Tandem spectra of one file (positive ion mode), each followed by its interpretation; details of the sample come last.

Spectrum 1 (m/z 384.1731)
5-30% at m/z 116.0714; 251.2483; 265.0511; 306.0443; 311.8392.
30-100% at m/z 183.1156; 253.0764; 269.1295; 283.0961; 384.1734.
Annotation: Ion formula probably C21H26N3O2S+. Some main peaks are unassigned, so the spectrum may be mixed. Retention 7.0 min.

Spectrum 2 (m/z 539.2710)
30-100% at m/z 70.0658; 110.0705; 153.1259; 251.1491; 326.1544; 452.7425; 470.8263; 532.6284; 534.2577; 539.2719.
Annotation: Fragments with one fitting formula: 70.0658 C4H8N+. Often a marker: 70.0658 (proline immonium); isomers are possible. Retention 6.8 min.

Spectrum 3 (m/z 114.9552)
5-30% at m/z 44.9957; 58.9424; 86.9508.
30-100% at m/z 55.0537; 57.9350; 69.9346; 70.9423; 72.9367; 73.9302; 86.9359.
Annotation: Likely inorganic or metal-containing ion. Retention 6.6 min.

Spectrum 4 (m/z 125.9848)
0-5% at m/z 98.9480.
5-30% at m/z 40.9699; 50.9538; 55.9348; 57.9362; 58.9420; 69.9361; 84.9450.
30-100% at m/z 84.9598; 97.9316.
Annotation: Likely inorganic or metal-containing ion. Retention 6.9 min.

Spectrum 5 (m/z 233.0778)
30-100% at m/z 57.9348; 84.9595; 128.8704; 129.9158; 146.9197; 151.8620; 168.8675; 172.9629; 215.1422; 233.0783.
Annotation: Unassigned. Retention 6.9 min.

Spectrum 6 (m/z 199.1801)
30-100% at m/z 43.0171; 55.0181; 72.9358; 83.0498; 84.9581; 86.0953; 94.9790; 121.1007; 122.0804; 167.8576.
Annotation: Fragments with one fitting formula: 86.0953 C5H12N+, 83.0498 C5H7O+, 55.0181 C3H3O+, 43.0171 C2H3O+. Often a marker: 86.0953 (leucine or isoleucine immonium); isomers are possible. Retention 6.7 min.

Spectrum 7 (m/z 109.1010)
5-30% at m/z 41.0395 [C3H5+ (loss of C5H8)]; 53.0384 [C4H5+ (loss of C4H8)]; 80.0506; 92.0341; 93.0560.
30-100% at m/z 55.0545 [C4H7+ (loss of C4H6)]; 65.0392 [C5H5+ (loss of C3H8)]; 67.0548 [C5H7+ (loss of C3H6)]; 81.0696 [C6H9+ (loss of C2H4)]; 92.0490.
Annotation: Ion formula probably C8H13+. Possibly formed in the source. Retention 7.0 min.

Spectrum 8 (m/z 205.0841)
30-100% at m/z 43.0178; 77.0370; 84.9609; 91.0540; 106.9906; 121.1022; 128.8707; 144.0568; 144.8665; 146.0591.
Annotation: Fragments with one fitting formula: 121.1022 C9H13+, 91.0540 C7H7+, 43.0178 C2H3O+. Often a marker: 91.0540 (benzyl or tropylium); isomers are possible. Retention 6.7 min.

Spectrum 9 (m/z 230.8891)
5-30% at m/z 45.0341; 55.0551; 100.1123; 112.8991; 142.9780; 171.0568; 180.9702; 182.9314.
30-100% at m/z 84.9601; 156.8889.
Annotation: Likely inorganic or metal-containing ion. Retention 7.0 min.

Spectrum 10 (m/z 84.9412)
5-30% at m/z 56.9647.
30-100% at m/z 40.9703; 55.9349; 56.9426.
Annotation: Likely inorganic or metal-containing ion. Retention 6.6 min.

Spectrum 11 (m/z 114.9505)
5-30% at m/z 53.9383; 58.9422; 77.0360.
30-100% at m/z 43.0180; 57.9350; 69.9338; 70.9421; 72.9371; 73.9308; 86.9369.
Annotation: Likely inorganic or metal-containing ion. Retention 6.8 min.

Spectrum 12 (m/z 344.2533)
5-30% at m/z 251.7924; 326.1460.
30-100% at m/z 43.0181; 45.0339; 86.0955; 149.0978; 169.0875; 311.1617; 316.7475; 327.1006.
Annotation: Fragments with one fitting formula: 86.0955 C5H12N+, 45.0339 C2H5O+, 43.0181 C2H3O+. Often a marker: 86.0955 (leucine or isoleucine immonium); isomers are possible. Retention 6.7 min.

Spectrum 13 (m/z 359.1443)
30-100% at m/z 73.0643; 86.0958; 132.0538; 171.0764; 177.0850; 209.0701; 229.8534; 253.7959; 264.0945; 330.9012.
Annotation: Fragments with one fitting formula: 86.0958 C5H12N+. Often a marker: 86.0958 (leucine or isoleucine immonium); isomers are possible. Retention 6.9 min.

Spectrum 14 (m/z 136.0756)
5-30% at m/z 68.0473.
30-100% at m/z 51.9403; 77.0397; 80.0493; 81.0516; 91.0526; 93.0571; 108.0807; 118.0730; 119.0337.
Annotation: Composition C8H10NO+; not identified further. Retention 7.0 min.

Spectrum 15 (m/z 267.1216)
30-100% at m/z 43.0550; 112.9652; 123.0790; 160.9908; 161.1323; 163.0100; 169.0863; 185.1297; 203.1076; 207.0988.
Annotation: Ion formula probably C12H20NaO5+. The call may need more than this one scan. Some main peaks are unassigned, so the spectrum may be mixed. Retention 7.1 min.

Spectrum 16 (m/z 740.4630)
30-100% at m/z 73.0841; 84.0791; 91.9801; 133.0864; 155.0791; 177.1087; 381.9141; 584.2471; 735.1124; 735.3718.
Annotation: Likely HO-PEG16-OH, OCCOCCOCCOCCOCCOCCOCCOCCOCCOCCOCCOCCOCCOCCOCCOCCO (C32H66O17, [M+NH4]+). Retention 7.2 min.

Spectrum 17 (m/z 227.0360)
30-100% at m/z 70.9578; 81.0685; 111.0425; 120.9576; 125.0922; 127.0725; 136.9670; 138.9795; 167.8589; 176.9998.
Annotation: No confident match or formula. Retention 7.1 min.

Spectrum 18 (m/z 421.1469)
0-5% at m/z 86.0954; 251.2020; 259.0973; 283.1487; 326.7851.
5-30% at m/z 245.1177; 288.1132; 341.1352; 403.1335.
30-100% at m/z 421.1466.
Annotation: Tentative formulas, best first: C17H29N2O6S2+ 0.12. Losses from the precursor: H2O to 403.1335. Fragments with one fitting formula: 86.0954 C5H12N+. Often a marker: 86.0954 (leucine or isoleucine immonium); isomers are possible. Retention 6.7 min.

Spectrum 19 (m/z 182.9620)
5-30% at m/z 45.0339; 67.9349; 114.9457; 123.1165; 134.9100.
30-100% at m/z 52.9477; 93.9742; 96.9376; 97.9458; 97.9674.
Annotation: Not annotated. Retention 6.6 min.

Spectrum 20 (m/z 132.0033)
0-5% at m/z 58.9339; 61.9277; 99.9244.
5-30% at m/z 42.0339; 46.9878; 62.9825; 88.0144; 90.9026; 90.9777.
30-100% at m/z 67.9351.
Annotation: Likely inorganic or metal-containing ion. Retention 7.2 min.

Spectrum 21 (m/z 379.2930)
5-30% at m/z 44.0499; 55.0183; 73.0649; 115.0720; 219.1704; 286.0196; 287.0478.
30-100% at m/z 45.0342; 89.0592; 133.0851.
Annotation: Fragments with one fitting formula: 89.0592 C4H9O2+, 55.0183 C3H3O+, 45.0342 C2H5O+, 44.0499 C2H6N+. Often a marker: 89.0592 (polyethylene glycol unit); isomers are possible. Retention 7.1 min.

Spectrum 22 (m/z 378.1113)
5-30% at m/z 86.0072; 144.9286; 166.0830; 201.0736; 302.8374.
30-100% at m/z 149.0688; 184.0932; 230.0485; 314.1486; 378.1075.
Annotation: Tentative formulas, best first: C17H20N3O5S+ 0.33. Retention 6.6 min.

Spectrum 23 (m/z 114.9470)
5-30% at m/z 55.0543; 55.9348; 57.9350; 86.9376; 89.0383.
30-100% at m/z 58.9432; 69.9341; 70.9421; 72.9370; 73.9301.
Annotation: Likely inorganic or metal-containing ion. Retention 6.7 min.

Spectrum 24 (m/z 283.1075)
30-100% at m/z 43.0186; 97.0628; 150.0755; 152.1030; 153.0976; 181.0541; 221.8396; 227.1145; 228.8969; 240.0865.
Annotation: Fragments with one fitting formula: 43.0186 C2H3O+. Retention 6.7 min.

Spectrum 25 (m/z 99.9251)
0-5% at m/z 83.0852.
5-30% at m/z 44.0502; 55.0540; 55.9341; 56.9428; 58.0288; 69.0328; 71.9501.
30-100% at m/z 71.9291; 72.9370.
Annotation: Losses from the precursor: CO to 71.9291, CO2 to 55.9341. Retention 7.2 min.

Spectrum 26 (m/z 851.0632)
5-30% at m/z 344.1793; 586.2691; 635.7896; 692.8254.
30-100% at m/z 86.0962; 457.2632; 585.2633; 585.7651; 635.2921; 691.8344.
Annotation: Fragments with one fitting formula: 86.0962 C5H12N+. Often a marker: 86.0962 (leucine or isoleucine immonium); isomers are possible. Retention 7.2 min.

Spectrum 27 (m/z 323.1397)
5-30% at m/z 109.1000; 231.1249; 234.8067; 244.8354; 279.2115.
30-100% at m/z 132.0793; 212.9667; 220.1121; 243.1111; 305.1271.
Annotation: Ion formula probably C19H19N2O3+. Retention 6.9 min.

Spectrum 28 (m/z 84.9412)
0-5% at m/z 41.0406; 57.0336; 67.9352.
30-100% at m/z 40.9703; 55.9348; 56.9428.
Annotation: Likely inorganic or metal-containing ion. Retention 7.0 min.

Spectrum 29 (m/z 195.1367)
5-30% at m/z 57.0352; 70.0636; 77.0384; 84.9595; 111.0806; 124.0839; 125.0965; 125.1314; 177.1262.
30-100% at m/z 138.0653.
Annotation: Losses from the precursor: H2O to 177.1262. Fragments with one fitting formula: 125.1314 C9H17+, 125.0965 C8H13O+, 77.0384 C6H5+. Retention 7.1 min.

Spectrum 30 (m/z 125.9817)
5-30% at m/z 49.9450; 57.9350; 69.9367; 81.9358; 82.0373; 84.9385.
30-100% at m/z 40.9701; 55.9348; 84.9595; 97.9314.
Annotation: Likely inorganic or metal-containing ion. Retention 6.9 min.

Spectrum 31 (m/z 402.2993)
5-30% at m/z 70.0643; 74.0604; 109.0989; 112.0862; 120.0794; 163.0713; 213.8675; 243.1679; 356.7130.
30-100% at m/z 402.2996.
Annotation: Fragments with one fitting formula: 74.0604 C3H8NO+, 70.0643 C4H8N+. Often a marker: 70.0643 (proline immonium); isomers are possible. Retention 6.8 min.

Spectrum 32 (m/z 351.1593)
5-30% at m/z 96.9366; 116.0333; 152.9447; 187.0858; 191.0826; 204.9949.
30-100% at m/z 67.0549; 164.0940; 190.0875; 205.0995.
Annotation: Losses from the precursor: C6H10O4 to 205.0995. Fragments with one fitting formula: 116.0333 C4H6NO3+, 67.0549 C5H7+. Retention 6.5 min.

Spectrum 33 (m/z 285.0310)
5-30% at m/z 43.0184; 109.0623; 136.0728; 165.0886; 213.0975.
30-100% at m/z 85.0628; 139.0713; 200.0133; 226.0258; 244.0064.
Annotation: Fragments with one fitting formula: 43.0184 C2H3O+. Retention 6.9 min.

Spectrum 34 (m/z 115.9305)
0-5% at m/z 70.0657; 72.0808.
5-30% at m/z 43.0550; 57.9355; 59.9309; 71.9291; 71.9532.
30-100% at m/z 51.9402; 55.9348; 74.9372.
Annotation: Likely inorganic or metal-containing ion. Retention 7.1 min.

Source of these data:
Source: Homo sapiens
Mass spectrometer: 6545 Q-TOF LC/MS
Study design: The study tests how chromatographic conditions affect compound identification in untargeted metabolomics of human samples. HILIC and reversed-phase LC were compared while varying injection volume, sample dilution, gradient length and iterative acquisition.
Run details: method: reversed-phase LC; dose: 5 uL injection
Project: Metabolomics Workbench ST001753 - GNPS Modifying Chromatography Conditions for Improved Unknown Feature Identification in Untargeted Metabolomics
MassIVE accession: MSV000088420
